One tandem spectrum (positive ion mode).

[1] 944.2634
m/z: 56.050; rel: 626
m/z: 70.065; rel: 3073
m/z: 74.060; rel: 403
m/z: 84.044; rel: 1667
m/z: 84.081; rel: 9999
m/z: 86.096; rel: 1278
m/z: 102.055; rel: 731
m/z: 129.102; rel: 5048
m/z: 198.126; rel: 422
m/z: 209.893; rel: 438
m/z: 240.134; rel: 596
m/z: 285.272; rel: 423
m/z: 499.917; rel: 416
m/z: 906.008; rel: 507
Small ions: 129.102 C6H13N2O+, 102.055 C4H8NO2+, 86.096 C5H12N+, 84.081 C5H10N+, 84.044 C4H6NO+, 70.065 C4H8N+, 56.050 C3H6N+. Possible markers: 84.081 (lysine or pipecolate immonium), 84.044 (glutamate or glutamine fragment), 70.065 (proline immonium). Formula: undetermined. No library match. Retention 198 s.

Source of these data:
Organism or sample type: Mus musculus
Instrument: Q Exactive
Preparation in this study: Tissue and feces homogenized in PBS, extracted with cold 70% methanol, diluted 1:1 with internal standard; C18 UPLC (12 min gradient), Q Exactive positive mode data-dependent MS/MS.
Run details: extract: 70% methanol; material: ileum
Study: BAAT knockout mouse metabolome
MassIVE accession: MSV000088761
